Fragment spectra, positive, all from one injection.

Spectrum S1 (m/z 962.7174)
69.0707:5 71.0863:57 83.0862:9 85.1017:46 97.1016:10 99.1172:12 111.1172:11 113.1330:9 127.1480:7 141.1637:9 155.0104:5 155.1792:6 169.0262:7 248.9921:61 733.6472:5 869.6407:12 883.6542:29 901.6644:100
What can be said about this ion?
By mass alone: 113.1330 C8H17+, 111.1172 C8H15+, 99.1172 C7H15+, 97.1016 C7H13+, 85.1017 C6H13+, 83.0862 C6H11+, 71.0863 C5H11+. No confident formula. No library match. Eluted at 22.1 min.

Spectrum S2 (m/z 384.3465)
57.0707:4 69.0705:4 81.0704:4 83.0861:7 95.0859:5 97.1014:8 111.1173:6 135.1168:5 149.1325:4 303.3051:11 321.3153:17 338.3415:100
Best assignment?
Ion formula C23H46NO3+; adduct and structure open. Eluted at 22.1 min.

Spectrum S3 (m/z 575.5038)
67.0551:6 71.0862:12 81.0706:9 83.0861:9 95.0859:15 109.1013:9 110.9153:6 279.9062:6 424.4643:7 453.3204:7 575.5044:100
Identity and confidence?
Best ion formula, uncertain: C37H67O4+. Eluted at 22.0 min.
Peaks: 67.0551 C5H7+; 71.0862 C5H11+; 81.0706 C6H9+; 83.0861 C6H11+; 95.0859 C7H11+; 109.1013 C8H13+; 575.5044 C37H67O4+ precursor

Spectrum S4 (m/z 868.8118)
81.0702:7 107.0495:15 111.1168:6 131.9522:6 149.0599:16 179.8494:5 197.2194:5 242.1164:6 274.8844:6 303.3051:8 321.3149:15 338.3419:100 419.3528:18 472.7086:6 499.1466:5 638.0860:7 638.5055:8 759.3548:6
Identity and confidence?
By mass alone: 107.0495 C7H7O+, 81.0702 C6H9+. No confident formula. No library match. Eluted at 22.5 min.

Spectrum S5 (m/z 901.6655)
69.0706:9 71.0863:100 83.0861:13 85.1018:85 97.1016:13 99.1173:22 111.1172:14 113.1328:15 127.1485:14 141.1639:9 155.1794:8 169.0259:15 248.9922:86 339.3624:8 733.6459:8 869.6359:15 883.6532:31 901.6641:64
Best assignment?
By mass alone: 141.1639 C10H21+, 127.1485 C9H19+, 113.1328 C8H17+, 111.1172 C8H15+, 99.1173 C7H15+, 97.1016 C7H13+, 85.1018 C6H13+, 83.0861 C6H11+, 71.0863 C5H11+, 69.0706 C5H9+. No confident formula. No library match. Eluted at 22.6 min.

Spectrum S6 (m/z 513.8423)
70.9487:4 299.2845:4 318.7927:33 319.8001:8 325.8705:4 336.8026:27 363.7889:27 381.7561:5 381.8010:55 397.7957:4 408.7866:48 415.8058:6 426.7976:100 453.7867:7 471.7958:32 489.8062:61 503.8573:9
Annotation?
Likely inorganic or metal-containing ion. Eluted at 22.4 min.

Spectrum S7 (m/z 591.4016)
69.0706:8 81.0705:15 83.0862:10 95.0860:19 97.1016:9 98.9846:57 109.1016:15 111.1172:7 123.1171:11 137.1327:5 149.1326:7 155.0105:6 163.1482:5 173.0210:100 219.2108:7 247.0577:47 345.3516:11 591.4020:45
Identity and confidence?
Best ion formula, uncertain: C31H60O8P+. Eluted at 22.0 min.
Peaks: 69.0706 C5H9+; 81.0705 C6H9+; 83.0862 C6H11+; 95.0860 C7H11+; 97.1016 C7H13+; 98.9846 H4O4P+; 109.1016 C8H13+; 111.1172 C8H15+; 123.1171 C9H15+; 137.1327 C10H17+; 149.1326 C11H17+; 155.0105 C3H8O5P+; 163.1482 C12H19+; 173.0210 C3H10O6P+; 219.2108 C16H27+; 591.4020 C31H60O8P+ precursor

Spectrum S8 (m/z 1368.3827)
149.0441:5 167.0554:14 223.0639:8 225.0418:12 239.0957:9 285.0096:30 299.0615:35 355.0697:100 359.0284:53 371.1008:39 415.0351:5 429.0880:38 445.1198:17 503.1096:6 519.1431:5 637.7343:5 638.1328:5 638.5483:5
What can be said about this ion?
Likely siloxane background ion. Eluted at 22.4 min.

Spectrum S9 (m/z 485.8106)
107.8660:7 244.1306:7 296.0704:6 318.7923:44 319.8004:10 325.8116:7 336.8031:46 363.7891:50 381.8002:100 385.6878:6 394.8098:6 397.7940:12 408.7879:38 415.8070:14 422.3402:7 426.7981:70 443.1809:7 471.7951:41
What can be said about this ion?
Likely inorganic or metal-containing ion. Eluted at 22.6 min.

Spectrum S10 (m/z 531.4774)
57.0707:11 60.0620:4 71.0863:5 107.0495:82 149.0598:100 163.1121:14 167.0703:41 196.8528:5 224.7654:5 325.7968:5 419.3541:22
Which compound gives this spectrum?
[M+H]+ of C35H62O3; probably Irganox 1076, CCCCCCCCCCCCCCCCCCOC(=O)CCc1cc(C(C)(C)C)c(O)c(C(C)(C)C)c1 or a near isomer. Class: Fatty Acyls. Eluted at 22.7 min.
Peaks: 57.0707 C4H9+; 71.0863 C5H11+; 107.0495 C7H7O+; 149.0598 C9H9O2+; 163.1121 C11H15O+; 167.0703 C9H11O3+; 419.3541 C27H47O3+
Structure candidates for C35H62O3 [M+H]+, most likely first: Irganox 1076, CCCCCCCCCCCCCCCCCCOC(=O)CCc1cc(C(C)(C)C)c(O)c(C(C)(C)C)c1 (0.75); octadecyl 3-[3,5-di(butan-2-yl)-4-hydroxyphenyl]propanoate, CCCCCCCCCCCCCCCCCCOC(=O)CCc1cc(C(C)CC)c(O)c(C(C)CC)c1 (0.04); other (0.21)

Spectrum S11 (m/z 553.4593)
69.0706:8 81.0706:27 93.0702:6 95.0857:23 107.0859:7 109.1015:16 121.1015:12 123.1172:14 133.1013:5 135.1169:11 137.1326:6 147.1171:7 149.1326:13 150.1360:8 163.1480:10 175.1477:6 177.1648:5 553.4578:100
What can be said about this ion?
By mass alone: 147.1171 C11H15+, 137.1326 C10H17+, 135.1169 C10H15+, 133.1013 C10H13+, 123.1172 C9H15+, 121.1015 C9H13+, 109.1015 C8H13+, 107.0859 C8H11+, 95.0857 C7H11+, 93.0702 C7H9+, 81.0706 C6H9+, 69.0706 C5H9+. Ranked ion formulas (unconfirmed): C32H61N2O5+ (score 0.09, explains 73%). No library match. Eluted at 22.7 min.

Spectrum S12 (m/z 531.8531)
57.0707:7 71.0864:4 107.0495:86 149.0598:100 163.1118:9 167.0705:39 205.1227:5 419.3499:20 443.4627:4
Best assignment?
By mass alone: 107.0495 C7H7O+, 57.0707 C4H9+. No confident formula. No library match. Eluted at 22.5 min.

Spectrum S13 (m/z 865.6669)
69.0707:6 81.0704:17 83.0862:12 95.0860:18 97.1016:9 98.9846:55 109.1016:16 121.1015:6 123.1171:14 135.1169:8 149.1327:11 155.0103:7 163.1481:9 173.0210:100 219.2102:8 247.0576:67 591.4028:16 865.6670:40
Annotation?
By mass alone: 149.1327 C11H17+, 123.1171 C9H15+, 121.1015 C9H13+, 109.1016 C8H13+, 97.1016 C7H13+, 95.0860 C7H11+, 83.0862 C6H11+, 81.0704 C6H9+, 69.0707 C5H9+. No confident formula. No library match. Eluted at 22.0 min.

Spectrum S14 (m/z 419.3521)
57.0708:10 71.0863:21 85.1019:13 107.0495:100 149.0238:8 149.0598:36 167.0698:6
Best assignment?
Likely formula C27H46O3 ([M+H]+, ion C27H47O3+). Class: Fatty Acyls. Eluted at 22.2 min.
Peaks: 57.0708 C4H9+; 71.0863 C5H11+; 85.1019 C6H13+; 107.0495 C7H7O+; 149.0598 C9H9O2+
Structure candidates for C27H46O3 [M+H]+, most likely first: octadecyl 3-(4-hydroxyphenyl)propanoate, CCCCCCCCCCCCCCCCCCOC(=O)CCc1ccc(O)cc1 (0.29); other (0.71)

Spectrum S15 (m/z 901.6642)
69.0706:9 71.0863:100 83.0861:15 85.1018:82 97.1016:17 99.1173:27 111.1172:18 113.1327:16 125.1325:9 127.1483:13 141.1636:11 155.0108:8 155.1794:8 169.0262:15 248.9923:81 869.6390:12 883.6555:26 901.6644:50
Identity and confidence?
Losses from the precursor: H2O to 883.6555. By mass alone: 127.1483 C9H19+, 125.1325 C9H17+, 113.1327 C8H17+, 111.1172 C8H15+, 99.1173 C7H15+, 97.1016 C7H13+, 85.1018 C6H13+, 83.0861 C6H11+, 71.0863 C5H11+, 69.0706 C5H9+. No confident formula. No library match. Eluted at 22.0 min.

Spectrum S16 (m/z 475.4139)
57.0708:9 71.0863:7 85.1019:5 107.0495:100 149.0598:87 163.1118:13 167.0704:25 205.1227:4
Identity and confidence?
[M+H]+ of C31H54O3; probably octadecyl 3-(3-tert-butyl-4-hydroxyphenyl)propanoate, CCCCCCCCCCCCCCCCCCOC(=O)CCc1ccc(O)c(C(C)(C)C)c1 or a near isomer. Eluted at 22.0 min.
Peaks: 57.0708 C4H9+; 71.0863 C5H11+; 85.1019 C6H13+; 107.0495 C7H7O+; 149.0598 C9H9O2+; 163.1118 C11H15O+; 167.0704 C9H11O3+; 205.1227 C13H17O2+
Structure candidates for C31H54O3 [M+H]+, most likely first: octadecyl 3-(3-tert-butyl-4-hydroxyphenyl)propanoate, CCCCCCCCCCCCCCCCCCOC(=O)CCc1ccc(O)c(C(C)(C)C)c1 (0.71); tetradecyl 3-(3,5-ditert-butyl-4-hydroxyphenyl)propanoate, CCCCCCCCCCCCCCOC(=O)CCc1cc(C(C)(C)C)c(O)c(C(C)(C)C)c1 (0.04); other (0.25)

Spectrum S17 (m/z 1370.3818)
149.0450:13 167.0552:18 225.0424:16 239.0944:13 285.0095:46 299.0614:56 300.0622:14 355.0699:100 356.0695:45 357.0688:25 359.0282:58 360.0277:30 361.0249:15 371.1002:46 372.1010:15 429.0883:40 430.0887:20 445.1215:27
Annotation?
Likely siloxane background ion. Eluted at 22.4 min.

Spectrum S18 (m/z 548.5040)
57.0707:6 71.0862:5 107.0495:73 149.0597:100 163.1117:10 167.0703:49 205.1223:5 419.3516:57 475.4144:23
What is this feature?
[M+NH4]+ of C35H62O3; probably Irganox 1076, CCCCCCCCCCCCCCCCCCOC(=O)CCc1cc(C(C)(C)C)c(O)c(C(C)(C)C)c1 or a near isomer. Class: Fatty Acyls. Eluted at 21.9 min.
Peaks: 57.0707 C4H9+; 71.0862 C5H11+; 107.0495 C7H7O+; 149.0597 C9H9O2+; 163.1117 C11H15O+; 167.0703 C9H11O3+
Structure candidates for C35H62O3 [M+NH4]+, most likely first: Irganox 1076, CCCCCCCCCCCCCCCCCCOC(=O)CCc1cc(C(C)(C)C)c(O)c(C(C)(C)C)c1 (0.73); octadecyl 3-(2,3-ditert-butyl-4-hydroxyphenyl)propanoate, CCCCCCCCCCCCCCCCCCOC(=O)CCc1ccc(O)c(C(C)(C)C)c1C(C)(C)C (0.05); other (0.22)

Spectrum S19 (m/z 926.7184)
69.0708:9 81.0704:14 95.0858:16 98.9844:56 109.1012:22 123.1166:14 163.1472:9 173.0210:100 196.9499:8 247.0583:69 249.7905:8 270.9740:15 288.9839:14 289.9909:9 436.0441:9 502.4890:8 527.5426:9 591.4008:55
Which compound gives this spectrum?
By mass alone: 109.1012 C8H13+, 95.0858 C7H11+, 81.0704 C6H9+. No confident formula. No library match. Eluted at 22.0 min.

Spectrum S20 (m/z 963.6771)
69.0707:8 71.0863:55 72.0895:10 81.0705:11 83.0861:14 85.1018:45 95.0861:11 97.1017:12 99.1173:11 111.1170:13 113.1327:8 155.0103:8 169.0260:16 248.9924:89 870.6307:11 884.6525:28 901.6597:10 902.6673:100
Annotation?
By mass alone: 113.1327 C8H17+, 111.1170 C8H15+, 99.1173 C7H15+, 97.1017 C7H13+, 95.0861 C7H11+, 85.1018 C6H13+, 83.0861 C6H11+, 81.0705 C6H9+, 71.0863 C5H11+, 69.0707 C5H9+. No confident formula. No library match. Eluted at 22.0 min.

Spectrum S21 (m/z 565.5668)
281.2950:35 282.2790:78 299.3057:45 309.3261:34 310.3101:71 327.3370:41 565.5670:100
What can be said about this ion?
Best ion formula, uncertain: C36H73N2O2+. This spectrum alone may not be enough to confirm it. Eluted at 22.7 min.

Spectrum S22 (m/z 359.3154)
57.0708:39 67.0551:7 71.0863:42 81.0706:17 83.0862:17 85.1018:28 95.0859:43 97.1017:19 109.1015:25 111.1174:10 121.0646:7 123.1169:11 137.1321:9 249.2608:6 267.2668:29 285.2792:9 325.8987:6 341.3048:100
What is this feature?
Likely the lipid MG 18:0 (C21H42O4, [M+H]+). Eluted at 22.7 min.
Peaks: 57.0708 C4H9+; 67.0551 C5H7+; 71.0863 C5H11+; 81.0706 C6H9+; 83.0862 C6H11+; 85.1018 C6H13+; 95.0859 C7H11+; 97.1017 C7H13+; 109.1015 C8H13+; 111.1174 C8H15+; 121.0646 C8H9O+; 123.1169 C9H15+

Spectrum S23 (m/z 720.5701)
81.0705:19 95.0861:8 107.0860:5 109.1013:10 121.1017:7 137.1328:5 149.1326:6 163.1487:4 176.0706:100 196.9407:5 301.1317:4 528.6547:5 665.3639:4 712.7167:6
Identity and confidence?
By mass alone: 137.1328 C10H17+, 121.1017 C9H13+, 109.1013 C8H13+, 107.0860 C8H11+, 95.0861 C7H11+, 81.0705 C6H9+. No confident formula. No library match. Eluted at 22.2 min.

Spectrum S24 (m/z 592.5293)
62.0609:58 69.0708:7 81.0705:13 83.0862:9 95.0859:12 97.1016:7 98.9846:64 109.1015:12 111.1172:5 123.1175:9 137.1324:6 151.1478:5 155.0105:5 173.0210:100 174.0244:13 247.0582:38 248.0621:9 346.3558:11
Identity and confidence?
Best ion formula, uncertain: C37H70NO4+. Some main peaks are unassigned, so the spectrum may be mixed. Eluted at 22.1 min.

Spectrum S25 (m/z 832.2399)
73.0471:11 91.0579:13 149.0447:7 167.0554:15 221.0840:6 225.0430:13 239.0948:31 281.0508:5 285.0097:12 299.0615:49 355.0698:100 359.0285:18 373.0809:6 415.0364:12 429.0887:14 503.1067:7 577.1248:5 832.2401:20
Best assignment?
Likely siloxane background ion. Eluted at 21.9 min.

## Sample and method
Sample origin: Natronolimnobius innermongolicus
Mass spectrometer: Q Exactive
Material: archaeal cells, intact polar lipids
Strain: JCM 12255
Project: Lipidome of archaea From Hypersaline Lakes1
